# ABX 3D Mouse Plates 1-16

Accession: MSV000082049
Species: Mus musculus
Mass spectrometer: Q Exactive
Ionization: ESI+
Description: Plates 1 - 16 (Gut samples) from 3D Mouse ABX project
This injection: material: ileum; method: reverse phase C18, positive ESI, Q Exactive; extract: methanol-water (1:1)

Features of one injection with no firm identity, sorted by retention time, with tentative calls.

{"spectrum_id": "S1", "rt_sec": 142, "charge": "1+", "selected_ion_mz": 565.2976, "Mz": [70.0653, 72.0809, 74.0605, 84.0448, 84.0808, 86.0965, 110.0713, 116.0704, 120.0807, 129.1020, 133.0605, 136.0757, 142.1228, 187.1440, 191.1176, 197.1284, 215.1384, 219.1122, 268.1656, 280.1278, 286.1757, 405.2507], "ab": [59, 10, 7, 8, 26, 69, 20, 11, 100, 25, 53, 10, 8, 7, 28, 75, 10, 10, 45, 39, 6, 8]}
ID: Main product ions: 268.1656 C13H22N3O3+, 197.1284 C10H17N2O2+, 133.0605 C4H9N2O3+, 120.0807 C8H10N+, 86.0965 C5H12N+, 70.0653 C4H8N+. C26H41N6O8+; most likely C26H40N6O8 as [M+H]+. No structure assigned.
Structure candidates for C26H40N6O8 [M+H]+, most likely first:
  CC(C)CC(N)C(=O)NC(C(=O)NC(C)C(=O)NC(Cc1ccccc1)C(=O)NC(CC(N)=O)C(=O)O)C(C)O (in silico) 0.17
  something else 0.83

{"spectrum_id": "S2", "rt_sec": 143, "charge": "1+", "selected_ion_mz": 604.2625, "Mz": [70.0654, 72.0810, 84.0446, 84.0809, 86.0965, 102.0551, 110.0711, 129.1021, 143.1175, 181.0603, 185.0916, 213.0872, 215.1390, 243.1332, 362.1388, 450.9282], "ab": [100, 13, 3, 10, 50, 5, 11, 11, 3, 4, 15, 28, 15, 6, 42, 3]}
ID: Assigned ions: 86.0965 C5H12N+, 70.0654 C4H8N+. C25H42N5O10S+; most likely C25H41N5O10S as [M+H]+. No structure assigned.

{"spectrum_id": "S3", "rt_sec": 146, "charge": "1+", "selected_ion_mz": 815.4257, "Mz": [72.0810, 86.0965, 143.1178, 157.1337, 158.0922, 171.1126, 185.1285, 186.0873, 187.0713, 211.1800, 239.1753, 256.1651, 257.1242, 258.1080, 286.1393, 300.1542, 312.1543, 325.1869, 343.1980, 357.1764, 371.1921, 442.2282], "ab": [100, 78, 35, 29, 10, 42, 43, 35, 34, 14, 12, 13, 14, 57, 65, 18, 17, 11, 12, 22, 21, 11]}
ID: Low-mass fragments fit 171.1126 C8H15N2O2+, 157.1337 C8H17N2O+, 143.1178 C7H15N2O+, 86.0965 C5H12N+, 72.0810 C4H10N+. No formula scored well. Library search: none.

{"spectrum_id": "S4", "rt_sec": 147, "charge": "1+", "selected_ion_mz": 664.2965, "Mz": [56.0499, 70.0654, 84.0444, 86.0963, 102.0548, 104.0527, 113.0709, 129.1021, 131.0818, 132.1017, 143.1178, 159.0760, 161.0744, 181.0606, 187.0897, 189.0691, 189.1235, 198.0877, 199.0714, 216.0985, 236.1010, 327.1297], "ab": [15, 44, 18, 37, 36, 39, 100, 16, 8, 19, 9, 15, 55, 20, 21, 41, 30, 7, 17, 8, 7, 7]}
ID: Main product ions: 161.0744 C6H13N2OS+, 113.0709 C5H9N2O+. C26H46N7O11S+; most likely C26H45N7O11S as [M+H]+. No structure assigned.

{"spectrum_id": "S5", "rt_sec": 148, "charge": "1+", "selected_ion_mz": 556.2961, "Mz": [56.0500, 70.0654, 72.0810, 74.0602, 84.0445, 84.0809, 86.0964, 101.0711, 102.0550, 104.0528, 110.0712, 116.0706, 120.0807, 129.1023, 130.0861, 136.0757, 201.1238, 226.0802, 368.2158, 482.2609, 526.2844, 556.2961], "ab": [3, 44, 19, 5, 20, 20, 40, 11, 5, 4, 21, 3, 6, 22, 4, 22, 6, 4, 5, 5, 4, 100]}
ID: Ion formula probably C25H42N5O9+. Another ion of the same compound would help confirm this.

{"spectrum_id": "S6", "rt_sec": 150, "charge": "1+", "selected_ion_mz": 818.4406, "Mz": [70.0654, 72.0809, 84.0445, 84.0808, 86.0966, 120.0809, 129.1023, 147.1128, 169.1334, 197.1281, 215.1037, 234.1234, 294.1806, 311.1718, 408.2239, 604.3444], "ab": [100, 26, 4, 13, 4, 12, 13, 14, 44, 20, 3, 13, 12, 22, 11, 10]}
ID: Fragment formulas: 197.1281 C10H17N2O2+, 169.1334 C9H17N2O+, 147.1128 C6H15N2O2+, 129.1023 C6H13N2O+, 72.0809 C4H10N+, 70.0654 C4H8N+. Tentatively CC(C)C(N)C(=O)NC(CC(=O)O)C(=O)N1CCCC1C(=O)NC(C(=O)NC(CC(N)=O)C(=O)NC(Cc1ccccc1)C(=O)NC(CCCCN)C(=O)O)C(C)C or a related isomer (C38H59N9O11, [M+H]+).
Structure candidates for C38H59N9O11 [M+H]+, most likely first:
  CC(C)C(N)C(=O)NC(CC(=O)O)C(=O)N1CCCC1C(=O)NC(C(=O)NC(CC(N)=O)C(=O)NC(Cc1ccccc1)C(=O)NC(CCCCN)C(=O)O)C(C)C 0.62
  something else 0.38

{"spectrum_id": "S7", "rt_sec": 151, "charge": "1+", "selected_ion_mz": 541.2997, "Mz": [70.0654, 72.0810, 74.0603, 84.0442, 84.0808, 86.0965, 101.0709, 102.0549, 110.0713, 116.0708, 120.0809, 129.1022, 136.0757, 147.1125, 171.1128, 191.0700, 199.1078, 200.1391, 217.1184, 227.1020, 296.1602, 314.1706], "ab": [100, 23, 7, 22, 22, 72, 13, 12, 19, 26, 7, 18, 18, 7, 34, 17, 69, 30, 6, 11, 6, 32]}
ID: Peaks explained: 86.0965 C5H12N+, 70.0654 C4H8N+. C24H41N6O8+; most likely C24H40N6O8 as [M+H]+. No structure assigned.

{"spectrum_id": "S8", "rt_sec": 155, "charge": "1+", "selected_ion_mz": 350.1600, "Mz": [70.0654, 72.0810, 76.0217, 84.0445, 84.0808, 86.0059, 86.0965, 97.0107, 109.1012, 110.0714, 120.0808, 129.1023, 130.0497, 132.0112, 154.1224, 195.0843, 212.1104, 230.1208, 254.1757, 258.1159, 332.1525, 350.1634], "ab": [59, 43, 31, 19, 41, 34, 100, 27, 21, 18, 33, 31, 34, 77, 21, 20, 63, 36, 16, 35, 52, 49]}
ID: Low-mass fragments fit 130.0497 C5H8NO3+, 86.0965 C5H12N+, 84.0808 C5H10N+, 72.0810 C4H10N+, 70.0654 C4H8N+. No formula scored well. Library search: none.

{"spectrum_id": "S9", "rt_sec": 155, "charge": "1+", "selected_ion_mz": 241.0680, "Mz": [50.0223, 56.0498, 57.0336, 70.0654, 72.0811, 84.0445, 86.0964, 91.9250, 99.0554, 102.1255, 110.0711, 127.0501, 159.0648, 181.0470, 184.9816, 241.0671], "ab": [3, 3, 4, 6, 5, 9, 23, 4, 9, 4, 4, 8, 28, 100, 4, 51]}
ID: Mass differences fit C2H4O2 to 181.0470. Low-mass fragments fit 99.0554 C4H7N2O+, 84.0445 C4H6NO+, 70.0654 C4H8N+. Formula candidates: C7H9N6O4+ 0.17. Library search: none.

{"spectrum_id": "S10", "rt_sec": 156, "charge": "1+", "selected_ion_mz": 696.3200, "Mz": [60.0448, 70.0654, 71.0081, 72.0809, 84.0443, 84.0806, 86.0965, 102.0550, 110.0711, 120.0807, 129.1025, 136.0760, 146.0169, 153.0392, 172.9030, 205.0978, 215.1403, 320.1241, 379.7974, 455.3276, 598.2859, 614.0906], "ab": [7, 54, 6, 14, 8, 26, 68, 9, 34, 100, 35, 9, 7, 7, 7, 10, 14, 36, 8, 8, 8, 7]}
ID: Low-mass fragments fit 129.1025 C6H13N2O+, 120.0807 C8H10N+, 110.0711 C5H8N3+, 86.0965 C5H12N+, 70.0654 C4H8N+. No formula scored well. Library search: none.

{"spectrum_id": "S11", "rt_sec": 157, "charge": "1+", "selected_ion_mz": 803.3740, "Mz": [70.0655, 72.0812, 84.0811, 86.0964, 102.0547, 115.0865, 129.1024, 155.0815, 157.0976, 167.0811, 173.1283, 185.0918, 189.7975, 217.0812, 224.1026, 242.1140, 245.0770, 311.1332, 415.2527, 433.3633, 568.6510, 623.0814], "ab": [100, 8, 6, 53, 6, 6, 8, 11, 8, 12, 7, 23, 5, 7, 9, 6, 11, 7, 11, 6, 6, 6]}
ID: Main product ions: 185.0918 C8H13N2O3+, 86.0964 C5H12N+, 70.0655 C4H8N+. C33H55N8O15+; most likely C33H54N8O15 as [M+H]+. No structure assigned. Likely class: Polypeptides.

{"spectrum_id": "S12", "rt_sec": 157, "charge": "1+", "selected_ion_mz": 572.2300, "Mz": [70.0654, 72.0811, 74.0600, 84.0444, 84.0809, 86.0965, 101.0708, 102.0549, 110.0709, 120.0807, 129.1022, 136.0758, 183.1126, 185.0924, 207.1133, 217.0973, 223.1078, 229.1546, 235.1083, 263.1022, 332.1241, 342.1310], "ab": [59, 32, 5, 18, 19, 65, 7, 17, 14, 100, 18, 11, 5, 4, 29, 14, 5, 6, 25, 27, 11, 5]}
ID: Low-mass fragments fit 120.0807 C8H10N+, 86.0965 C5H12N+, 84.0809 C5H10N+, 72.0811 C4H10N+, 70.0654 C4H8N+. Formula candidates: C21H38N3O15+ 0.32. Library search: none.

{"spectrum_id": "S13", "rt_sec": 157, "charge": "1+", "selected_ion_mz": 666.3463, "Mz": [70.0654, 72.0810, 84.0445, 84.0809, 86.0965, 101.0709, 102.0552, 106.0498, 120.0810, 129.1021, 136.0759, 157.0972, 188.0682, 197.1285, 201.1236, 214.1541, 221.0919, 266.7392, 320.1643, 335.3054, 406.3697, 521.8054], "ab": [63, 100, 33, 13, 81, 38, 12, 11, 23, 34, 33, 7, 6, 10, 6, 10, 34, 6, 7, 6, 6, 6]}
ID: Ion formula probably C30H48N7O10+. Another ion of the same compound would help confirm this.

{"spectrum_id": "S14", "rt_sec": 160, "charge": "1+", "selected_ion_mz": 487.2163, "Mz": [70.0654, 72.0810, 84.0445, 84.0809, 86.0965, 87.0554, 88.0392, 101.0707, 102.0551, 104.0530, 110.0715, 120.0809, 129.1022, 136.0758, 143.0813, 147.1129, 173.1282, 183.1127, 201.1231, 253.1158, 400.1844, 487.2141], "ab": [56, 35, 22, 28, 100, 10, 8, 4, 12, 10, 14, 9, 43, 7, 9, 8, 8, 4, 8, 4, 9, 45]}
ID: Low-mass fragments fit 129.1022 C6H13N2O+, 86.0965 C5H12N+, 84.0809 C5H10N+, 72.0810 C4H10N+, 70.0654 C4H8N+. No formula scored well. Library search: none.

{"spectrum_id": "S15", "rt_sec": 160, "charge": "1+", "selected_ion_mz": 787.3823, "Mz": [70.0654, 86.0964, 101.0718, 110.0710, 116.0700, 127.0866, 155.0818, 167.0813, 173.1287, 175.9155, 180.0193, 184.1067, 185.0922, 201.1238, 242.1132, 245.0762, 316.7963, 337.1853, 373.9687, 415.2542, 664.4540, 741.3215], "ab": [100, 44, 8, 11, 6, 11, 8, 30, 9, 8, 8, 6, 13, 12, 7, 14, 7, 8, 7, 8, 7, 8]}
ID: Fragments: 245.0762 C9H13N2O6+, 201.1238 C9H17N2O3+, 185.0922 C8H13N2O3+, 167.0813 C8H11N2O2+, 86.0964 C5H12N+, 70.0654 C4H8N+. C33H55N8O14+; most likely C33H54N8O14 as [M+H]+. No structure assigned.
